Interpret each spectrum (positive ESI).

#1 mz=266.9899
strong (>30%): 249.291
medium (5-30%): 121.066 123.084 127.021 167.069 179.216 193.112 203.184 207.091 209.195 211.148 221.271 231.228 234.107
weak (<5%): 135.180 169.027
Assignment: Reads as inorganic or metal-containing ion. A better scan would help confirm this. RT = 2136 s

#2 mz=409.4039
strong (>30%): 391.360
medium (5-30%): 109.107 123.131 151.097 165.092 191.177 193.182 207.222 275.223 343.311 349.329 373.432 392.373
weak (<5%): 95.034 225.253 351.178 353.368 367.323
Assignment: Fragments with one fitting formula: 165.092 C10H13O2+, 151.097 C6H15O4+. No formula scored well. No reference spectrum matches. RT = 2159 s

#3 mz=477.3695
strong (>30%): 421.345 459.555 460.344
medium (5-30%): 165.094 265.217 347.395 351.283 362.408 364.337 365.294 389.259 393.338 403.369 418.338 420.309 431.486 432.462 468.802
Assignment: Mass differences fit NH3 to 460.344, C2H2O3 to 403.369. No formula scored well. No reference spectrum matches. RT = 2212 s

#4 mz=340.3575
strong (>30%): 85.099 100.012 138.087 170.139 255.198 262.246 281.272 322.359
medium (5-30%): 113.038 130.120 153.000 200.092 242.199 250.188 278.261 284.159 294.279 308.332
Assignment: Mass differences fit CH4O to 308.332. Fragments with one fitting formula: 113.038 C9H5+. No formula scored well. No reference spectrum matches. RT = 2219 s

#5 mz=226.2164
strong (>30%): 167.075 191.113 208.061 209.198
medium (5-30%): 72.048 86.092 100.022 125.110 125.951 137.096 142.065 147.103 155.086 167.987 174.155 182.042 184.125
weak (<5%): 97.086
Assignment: No formula scored well. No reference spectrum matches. RT = 2263 s

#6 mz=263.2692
strong (>30%): 132.138 [C7H18NO+ (C7H17NO lost)]
Assignment: Best ion formula, uncertain: C14H35N2O2+. RT = 2276 s

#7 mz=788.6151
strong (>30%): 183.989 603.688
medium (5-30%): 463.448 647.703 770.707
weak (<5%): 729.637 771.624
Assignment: Best ion formula, uncertain: C44H87NO8P+. Much of the strong signal is not assigned to this ion. RT = 2300 s

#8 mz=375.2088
strong (>30%): 319.146 [C18H24O3P+ (C4H8 lost)] 375.208 [C22H32O3P+ (precursor)]
medium (5-30%): 263.083 [C14H16O3P+ (C8H16 lost)]
Assignment: Best ion formula, uncertain: C22H32O3P+. Likely class: Benzene and substituted derivatives. RT = 2393 s.
Chance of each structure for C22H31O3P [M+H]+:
- bis(2-tert-butyl-4-methylphenyl) hydrogen phosphite, Cc1ccc(OP(O)Oc2ccc(C)cc2C(C)(C)C)c(C(C)(C)C)c1: 0.07
- bis(4-tert-butyl-2-methylphenyl) hydrogen phosphite, Cc1cc(C(C)(C)C)ccc1OP(O)Oc1ccc(C(C)(C)C)cc1C: 0.05
- not listed: 0.88

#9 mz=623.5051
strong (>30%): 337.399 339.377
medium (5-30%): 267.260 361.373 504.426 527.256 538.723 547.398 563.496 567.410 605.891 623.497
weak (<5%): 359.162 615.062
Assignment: Best ion formula, uncertain: C41H67O4+. A better scan would help confirm this. Much of the strong signal is not assigned to this ion. RT = 2398 s

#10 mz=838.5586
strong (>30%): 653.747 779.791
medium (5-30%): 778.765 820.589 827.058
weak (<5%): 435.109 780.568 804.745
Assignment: Best ion formula, uncertain: C46H81NO10P+. Much of the strong signal is not assigned to this ion. RT = 2431 s

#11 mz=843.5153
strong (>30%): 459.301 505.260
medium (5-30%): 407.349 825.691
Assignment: Best ion formula, uncertain: C46H77NaO10P+. A better scan would help confirm this. RT = 2442 s

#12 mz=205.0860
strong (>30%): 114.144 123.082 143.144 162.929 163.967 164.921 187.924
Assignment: Reads as inorganic or metal-containing ion. RT = 2449 s

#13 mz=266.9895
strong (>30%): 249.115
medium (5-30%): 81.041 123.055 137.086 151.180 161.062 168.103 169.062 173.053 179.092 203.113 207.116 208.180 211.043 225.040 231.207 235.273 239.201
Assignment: Reads as inorganic or metal-containing ion. A better scan would help confirm this. RT = 2452 s

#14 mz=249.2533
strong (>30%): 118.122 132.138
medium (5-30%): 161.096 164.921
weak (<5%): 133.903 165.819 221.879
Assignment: Fragments with one fitting formula: 132.138 C7H18NO+, 118.122 C6H16NO+. No formula scored well. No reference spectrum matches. RT = 2509 s

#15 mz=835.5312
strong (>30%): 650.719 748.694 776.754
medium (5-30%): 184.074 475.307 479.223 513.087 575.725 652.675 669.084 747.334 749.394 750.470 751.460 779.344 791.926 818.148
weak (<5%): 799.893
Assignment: Best ion formula, uncertain: C43H80O13P+. Another ion of the same compound would help confirm this. Much of the strong signal is not assigned to this ion. RT = 2513 s

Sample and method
Species: Homo sapiens
Instrument: LTQ Orbitrap Velos
Treatment: icMERS-CoV infection
Time: 36 h
Method: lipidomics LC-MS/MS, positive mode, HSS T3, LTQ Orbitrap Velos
Material: primary lung fibroblasts
Study: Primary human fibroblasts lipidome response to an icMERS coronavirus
